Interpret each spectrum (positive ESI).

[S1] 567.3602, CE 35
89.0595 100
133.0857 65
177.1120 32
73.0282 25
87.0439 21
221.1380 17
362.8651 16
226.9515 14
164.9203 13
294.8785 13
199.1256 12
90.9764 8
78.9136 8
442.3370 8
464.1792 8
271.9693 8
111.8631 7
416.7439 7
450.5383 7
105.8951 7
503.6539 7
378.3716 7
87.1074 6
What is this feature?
Fragments with one fitting formula: 89.0595 C4H9O2+, 87.0439 C4H7O2+, 73.0282 C3H5O2+. Often a marker: 89.0595 (polyethylene glycol unit); isomers are possible. The spectrum may be mixed. Retention 0.1 min.

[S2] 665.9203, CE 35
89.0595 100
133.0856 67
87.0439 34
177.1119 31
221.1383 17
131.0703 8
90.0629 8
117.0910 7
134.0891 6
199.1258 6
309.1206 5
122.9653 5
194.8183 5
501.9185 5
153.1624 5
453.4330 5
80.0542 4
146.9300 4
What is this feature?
Fragments with one fitting formula: 131.0703 C6H11O3+, 117.0910 C6H13O2+, 89.0595 C4H9O2+, 87.0439 C4H7O2+. Often a marker: 89.0595 (polyethylene glycol unit); isomers are possible. The spectrum may be mixed. Retention 0.1 min.

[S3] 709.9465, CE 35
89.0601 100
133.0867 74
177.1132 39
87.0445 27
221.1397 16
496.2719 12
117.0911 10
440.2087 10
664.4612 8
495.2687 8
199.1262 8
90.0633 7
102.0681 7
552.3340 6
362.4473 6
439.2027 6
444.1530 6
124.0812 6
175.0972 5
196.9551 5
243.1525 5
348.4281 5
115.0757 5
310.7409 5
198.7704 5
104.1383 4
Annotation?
Fragments with one fitting formula: 117.0911 C6H13O2+, 89.0601 C4H9O2+, 87.0445 C4H7O2+. Often a marker: 89.0601 (polyethylene glycol unit); isomers are possible. The spectrum may be mixed. Retention 0.0 min.

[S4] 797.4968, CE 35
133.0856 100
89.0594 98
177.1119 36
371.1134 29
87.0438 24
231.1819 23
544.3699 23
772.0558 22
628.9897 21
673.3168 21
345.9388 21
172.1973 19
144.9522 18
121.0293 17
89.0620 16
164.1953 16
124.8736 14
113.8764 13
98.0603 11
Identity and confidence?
Fragments with one fitting formula: 98.0603 C5H8NO+, 89.0594 C4H9O2+, 87.0438 C4H7O2+. Often a marker: 89.0594 (polyethylene glycol unit); isomers are possible. The spectrum may be mixed. Retention 0.1 min.

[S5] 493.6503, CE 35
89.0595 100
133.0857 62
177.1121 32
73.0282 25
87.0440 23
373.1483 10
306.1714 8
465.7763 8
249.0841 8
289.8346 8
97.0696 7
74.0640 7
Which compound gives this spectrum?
Fragments with one fitting formula: 89.0595 C4H9O2+, 87.0440 C4H7O2+, 73.0282 C3H5O2+. Often a marker: 89.0595 (polyethylene glycol unit); isomers are possible. Retention 0.0 min.

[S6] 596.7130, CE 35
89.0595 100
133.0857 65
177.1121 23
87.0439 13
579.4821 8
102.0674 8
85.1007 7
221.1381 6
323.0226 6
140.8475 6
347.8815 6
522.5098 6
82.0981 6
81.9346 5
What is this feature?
Fragments with one fitting formula: 89.0595 C4H9O2+, 87.0439 C4H7O2+, 85.1007 C6H13+. Often a marker: 89.0595 (polyethylene glycol unit); isomers are possible. The spectrum may be mixed. Retention 0.2 min.

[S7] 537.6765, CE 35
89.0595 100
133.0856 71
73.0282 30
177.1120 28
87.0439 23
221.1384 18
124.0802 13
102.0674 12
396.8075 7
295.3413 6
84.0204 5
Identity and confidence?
Fragments with one fitting formula: 89.0595 C4H9O2+, 87.0439 C4H7O2+, 73.0282 C3H5O2+. Often a marker: 89.0595 (polyethylene glycol unit); isomers are possible. The spectrum may be mixed. Retention 0.1 min.

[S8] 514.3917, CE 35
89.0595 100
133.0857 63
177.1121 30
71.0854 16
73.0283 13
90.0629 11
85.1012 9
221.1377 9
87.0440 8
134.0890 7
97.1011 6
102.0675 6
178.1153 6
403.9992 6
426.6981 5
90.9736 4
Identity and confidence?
Fragments with one fitting formula: 97.1011 C7H13+, 89.0595 C4H9O2+, 87.0440 C4H7O2+, 85.1012 C6H13+, 73.0283 C3H5O2+, 71.0854 C5H11+. Often a marker: 89.0595 (polyethylene glycol unit); isomers are possible. The spectrum may be mixed. Retention 0.1 min.

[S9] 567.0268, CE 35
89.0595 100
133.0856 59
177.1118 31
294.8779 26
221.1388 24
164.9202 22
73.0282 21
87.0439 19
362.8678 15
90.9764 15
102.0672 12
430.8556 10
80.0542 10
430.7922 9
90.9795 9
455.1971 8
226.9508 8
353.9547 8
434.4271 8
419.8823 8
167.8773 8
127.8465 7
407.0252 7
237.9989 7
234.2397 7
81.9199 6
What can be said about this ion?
Fragments with one fitting formula: 89.0595 C4H9O2+, 87.0439 C4H7O2+, 73.0282 C3H5O2+. Often a marker: 89.0595 (polyethylene glycol unit); isomers are possible. Retention 0.0 min.

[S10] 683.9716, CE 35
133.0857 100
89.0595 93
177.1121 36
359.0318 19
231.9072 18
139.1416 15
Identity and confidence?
Fragments with one fitting formula: 89.0595 C4H9O2+. Often a marker: 89.0595 (polyethylene glycol unit); isomers are possible. The spectrum may be mixed. Retention 0.1 min.

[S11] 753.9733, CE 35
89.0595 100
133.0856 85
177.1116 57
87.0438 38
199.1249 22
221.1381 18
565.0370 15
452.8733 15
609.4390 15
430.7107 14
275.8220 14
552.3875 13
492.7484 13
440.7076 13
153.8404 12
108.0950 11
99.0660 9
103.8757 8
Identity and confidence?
Fragments with one fitting formula: 99.0660 C3H7N4+, 89.0595 C4H9O2+, 87.0438 C4H7O2+. Often a marker: 89.0595 (polyethylene glycol unit); isomers are possible. The spectrum may be mixed. Retention 0.0 min.

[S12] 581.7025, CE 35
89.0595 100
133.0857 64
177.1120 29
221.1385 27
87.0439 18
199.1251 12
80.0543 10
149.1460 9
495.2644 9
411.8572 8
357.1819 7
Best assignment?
Fragments with one fitting formula: 89.0595 C4H9O2+, 87.0439 C4H7O2+. Often a marker: 89.0595 (polyethylene glycol unit); isomers are possible. The spectrum may be mixed. Retention 0.1 min.

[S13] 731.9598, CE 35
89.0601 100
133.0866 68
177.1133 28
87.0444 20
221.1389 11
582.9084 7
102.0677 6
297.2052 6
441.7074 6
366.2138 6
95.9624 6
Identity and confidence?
Fragments with one fitting formula: 89.0601 C4H9O2+, 87.0444 C4H7O2+. Often a marker: 89.0601 (polyethylene glycol unit); isomers are possible. The spectrum may be mixed. Retention 0.1 min.

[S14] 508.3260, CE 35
89.0595 100
133.0858 75
73.0282 31 C3H5O2+
177.1120 25
87.0438 20 C4H7O2+
491.4310 13
221.1376 11
164.9198 11
102.0674 10
80.0542 10
239.1493 9 C10H23O6+
73.0646 8 C4H9O+
171.8642 8
102.1330 8
395.3824 8
375.2659 8 C27H35O+
134.0796 7
143.1358 7
Best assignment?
Tentative composition C28H46NO7+. A better scan would help confirm this. Estimated probability 0.70. Retention 0.0 min.

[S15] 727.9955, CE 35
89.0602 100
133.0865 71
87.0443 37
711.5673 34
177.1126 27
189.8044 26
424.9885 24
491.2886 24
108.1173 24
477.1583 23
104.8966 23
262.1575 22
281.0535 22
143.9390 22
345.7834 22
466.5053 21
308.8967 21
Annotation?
Fragments with one fitting formula: 89.0602 C4H9O2+, 87.0443 C4H7O2+. Often a marker: 89.0602 (polyethylene glycol unit); isomers are possible. Retention 0.1 min.

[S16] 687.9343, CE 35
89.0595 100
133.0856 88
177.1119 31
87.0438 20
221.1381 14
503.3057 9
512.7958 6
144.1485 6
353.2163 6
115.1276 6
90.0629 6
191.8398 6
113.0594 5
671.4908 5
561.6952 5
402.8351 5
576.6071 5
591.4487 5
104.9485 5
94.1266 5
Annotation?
Fragments with one fitting formula: 113.0594 C6H9O2+, 89.0595 C4H9O2+, 87.0438 C4H7O2+. Often a marker: 89.0595 (polyethylene glycol unit); isomers are possible. The spectrum may be mixed. Retention 0.0 min.

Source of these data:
Organism: Homo sapiens
Instrument: Obitrap ID-X Tribrid
Study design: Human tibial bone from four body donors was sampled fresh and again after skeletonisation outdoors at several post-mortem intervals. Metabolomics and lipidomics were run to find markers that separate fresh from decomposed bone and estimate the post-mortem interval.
Run details: clinical group: deceased body donor; method: reversed-phase C18, positive ESI, lipidomics; decomposition stage: Skeletonised; time: 872 days post-mortem; material: tibial bone
Study: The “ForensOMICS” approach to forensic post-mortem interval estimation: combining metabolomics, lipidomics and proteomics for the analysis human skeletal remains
